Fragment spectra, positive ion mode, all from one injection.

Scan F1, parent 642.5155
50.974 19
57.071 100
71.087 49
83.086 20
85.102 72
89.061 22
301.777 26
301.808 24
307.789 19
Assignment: Best ion formula, uncertain: C33H72NO10+. Observed at 2.2 min. CE 40.
Candidates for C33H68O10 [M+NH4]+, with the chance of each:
- 0.22 CCCCCCCCCCCCCCCOCCOCCOCCOCCOCCOCCOCCOCCOCCO
- 0.06 CCCCCCCCCCCCCOCCOCCOCCOCCOCCOCCOCCOCCOCCOCC
- 0.03 CCCCCCCCCCCCOCC(C)OCC(C)OCC(C)OCCOCCOCCOCCOCCOCCO
- 0.69 other
Peaks:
- m/z 57.071 C4H9+
- m/z 71.087 C5H11+
- m/z 83.086 C6H11+
- m/z 85.102 C6H13+
- m/z 89.061 C4H9O2+

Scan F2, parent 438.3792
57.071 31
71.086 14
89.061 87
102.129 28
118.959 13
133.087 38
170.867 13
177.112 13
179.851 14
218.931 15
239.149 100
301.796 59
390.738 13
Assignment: Ion formula C23H52NO6+; adduct and structure open. A better scan would help confirm this. Observed at 2.2 min. CE 40.

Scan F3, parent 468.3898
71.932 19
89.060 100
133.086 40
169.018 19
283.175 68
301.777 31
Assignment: Best ion formula, uncertain: C24H54NO7+. A better scan would help confirm this. Observed at 2.1 min. CE 40.
Candidates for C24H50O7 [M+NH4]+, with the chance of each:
- 0.27 Hexaethylene glycol monododecyl ether, CCCCCCCCCCCCOCCOCCOCCOCCOCCOCCO
- 0.73 other

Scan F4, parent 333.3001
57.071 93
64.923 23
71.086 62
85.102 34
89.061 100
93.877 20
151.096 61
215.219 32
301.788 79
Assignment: Tentatively 2-[2-(2-tridecoxyethoxy)ethoxy]ethanol, CCCCCCCCCCCCCOCCOCCOCCO or a related isomer (C19H40O4, [M+H]+). Observed at 2.2 min. CE 40.
Candidates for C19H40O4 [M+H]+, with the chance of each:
- 0.60 2-[2-(2-tridecoxyethoxy)ethoxy]ethanol, CCCCCCCCCCCCCOCCOCCOCCO
- 0.04 2-[2-[2-(11-methyldodecoxy)ethoxy]ethoxy]ethanol, CC(C)CCCCCCCCCCOCCOCCOCCO
- 0.36 other
Peaks:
- m/z 57.071 C4H9+
- m/z 71.086 C5H11+
- m/z 85.102 C6H13+

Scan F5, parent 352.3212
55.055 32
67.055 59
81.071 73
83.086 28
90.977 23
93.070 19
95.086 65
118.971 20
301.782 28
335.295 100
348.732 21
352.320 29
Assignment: Ion formula C22H42NO2+; adduct and structure open. Observed at 2.2 min. CE 40.
Peaks:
- m/z 55.055 C4H7+
- m/z 67.055 C5H7+
- m/z 81.071 C6H9+
- m/z 83.086 C6H11+
- m/z 93.070 C7H9+
- m/z 95.086 C7H11+
- m/z 352.320 precursor

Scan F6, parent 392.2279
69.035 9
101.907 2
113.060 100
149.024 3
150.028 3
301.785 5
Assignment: Tentatively C=C(C)C(=O)OCCOCCOCCOCCOCCOC(=O)C(=C)C or a related isomer (C18H30O8, [M+NH4]+). Observed at 2.1 min. CE 40.
Candidates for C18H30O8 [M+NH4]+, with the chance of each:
- 0.37 C=C(C)C(=O)OCCOCCOCCOCCOCCOC(=O)C(=C)C
- 0.63 other
Peaks:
- m/z 69.035 C4H5O+
- m/z 113.060 C6H9O2+

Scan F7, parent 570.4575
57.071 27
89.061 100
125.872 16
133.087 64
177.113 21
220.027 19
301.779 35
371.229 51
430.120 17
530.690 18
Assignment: C29H64NO9+; most likely C29H60O9 as [M+NH4]+. No structure assigned. Class: Organooxygen compounds. Observed at 2.1 min. CE 40.
Candidates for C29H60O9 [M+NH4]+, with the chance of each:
- 0.26 CCCCCCCCCCCC(C)OCCOCCOCCOCCOCCOCCOCCOCCO
- 0.14 CCCCCCCCCCCCCOCCOCCOCCOCCOCCOCCOCCOCCO
- 0.04 CCCCCCCCCCC(CC)OCCOCCOCCOCCOCCOCCOCCOCCO (in silico)
- 0.03 CCCCCCC(CCCCCC)OCCOCCOCCOCCOCCOCCOCCOCCO (in silico)
- 0.53 other
Peaks:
- m/z 57.071 C4H9+
- m/z 89.061 C4H9O2+
- m/z 133.087 C6H13O3+
- m/z 177.113 C8H17O4+
- m/z 371.229 C16H35O9+ loss of C13H29N

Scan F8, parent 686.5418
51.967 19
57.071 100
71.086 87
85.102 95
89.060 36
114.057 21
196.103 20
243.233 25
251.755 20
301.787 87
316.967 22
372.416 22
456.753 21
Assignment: C35H76NO11+; most likely C35H72O11 as [M+NH4]+. No structure assigned. A better scan would help confirm this. Observed at 2.2 min. CE 40.
Peaks:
- m/z 57.071 C4H9+
- m/z 71.086 C5H11+
- m/z 85.102 C6H13+
- m/z 89.060 C4H9O2+
- m/z 243.233 C15H31O2+

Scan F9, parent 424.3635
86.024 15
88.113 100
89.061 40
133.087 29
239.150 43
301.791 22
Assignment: Best ion formula, uncertain: C22H50NO6+. A better scan would help confirm this. Observed at 2.2 min. CE 40.
Peaks:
- m/z 239.150 C10H23O6+ loss of C12H27N

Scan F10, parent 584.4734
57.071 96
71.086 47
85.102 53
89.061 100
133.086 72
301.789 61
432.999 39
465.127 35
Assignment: Tentatively CCCCCCCCCCCCCCOCCOCCOCCOCCOCCOCCOCCOCCO or a related isomer (C30H62O9, [M+NH4]+). Observed at 2.2 min. CE 40.
Candidates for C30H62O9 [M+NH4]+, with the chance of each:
- 0.34 CCCCCCCCCCCCCCOCCOCCOCCOCCOCCOCCOCCOCCO
- 0.66 other
Peaks:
- m/z 57.071 C4H9+
- m/z 71.086 C5H11+
- m/z 85.102 C6H13+
- m/z 89.061 C4H9O2+
- m/z 133.086 C6H13O3+

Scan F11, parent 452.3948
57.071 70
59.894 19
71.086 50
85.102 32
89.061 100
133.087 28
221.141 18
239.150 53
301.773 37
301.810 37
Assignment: Tentatively CCCCCCCCCCCCCCOCCOCCOCCOCCOCCO or a related isomer (C24H50O6, [M+NH4]+). Observed at 2.1 min. CE 40.
Candidates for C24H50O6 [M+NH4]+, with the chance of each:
- 0.38 CCCCCCCCCCCCCCOCCOCCOCCOCCOCCO
- 0.62 other
Peaks:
- m/z 57.071 C4H9+
- m/z 71.086 C5H11+
- m/z 85.102 C6H13+
- m/z 239.150 C10H23O6+

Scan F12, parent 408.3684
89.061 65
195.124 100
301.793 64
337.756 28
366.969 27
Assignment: C22H50NO5+; most likely C22H46O5 as [M+NH4]+. No structure assigned. Observed at 2.2 min. CE 40.
Candidates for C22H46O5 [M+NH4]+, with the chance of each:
- 0.44 2-[2-[2-(2-tetradecoxyethoxy)ethoxy]ethoxy]ethanol, CCCCCCCCCCCCCCOCCOCCOCCOCCO
- 0.56 other
Peaks:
- m/z 195.124 C8H19O5+

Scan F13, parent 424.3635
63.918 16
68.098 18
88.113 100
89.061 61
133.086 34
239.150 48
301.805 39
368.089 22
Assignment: Best ion formula, uncertain: C22H50NO6+. Class: Organooxygen compounds. Observed at 2.1 min. CE 40.
Peaks:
- m/z 239.150 C10H23O6+ loss of C12H27N

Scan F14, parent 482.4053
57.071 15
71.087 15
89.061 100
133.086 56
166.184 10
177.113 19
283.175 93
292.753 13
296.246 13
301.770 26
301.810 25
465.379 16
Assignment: C25H56NO7+; most likely C25H52O7 as [M+NH4]+. No structure assigned. Observed at 2.2 min. CE 40.
Candidates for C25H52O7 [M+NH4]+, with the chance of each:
- 0.28 CCCCCCCCCCCCCOCCOCCOCCOCCOCCOCCO
- 0.06 CCCCCCCCCCCC(C)OCCOCCOCCOCCOCCOCCO (in silico)
- 0.66 other
Peaks:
- m/z 57.071 C4H9+
- m/z 71.087 C5H11+

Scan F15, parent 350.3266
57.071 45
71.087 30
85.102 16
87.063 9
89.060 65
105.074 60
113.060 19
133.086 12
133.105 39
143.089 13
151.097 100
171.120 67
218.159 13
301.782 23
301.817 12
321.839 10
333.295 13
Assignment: Tentatively 2-[2-(2-tridecoxyethoxy)ethoxy]ethanol, CCCCCCCCCCCCCOCCOCCOCCO or a related isomer (C19H40O4, [M+NH4]+). Class: Organooxygen compounds. Observed at 2.2 min. CE 40.
Candidates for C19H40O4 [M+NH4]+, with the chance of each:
- 0.54 2-[2-(2-tridecoxyethoxy)ethoxy]ethanol, CCCCCCCCCCCCCOCCOCCOCCO
- 0.46 other
Peaks:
- m/z 57.071 C4H9+
- m/z 71.087 C5H11+
- m/z 85.102 C6H13+
- m/z 113.060 C6H9O2+
- m/z 151.097 C6H15O4+ loss of C13H29N

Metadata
Instrument: Thermo Q Exactive HF hybrid Orbitrap
Run type: blank
Study: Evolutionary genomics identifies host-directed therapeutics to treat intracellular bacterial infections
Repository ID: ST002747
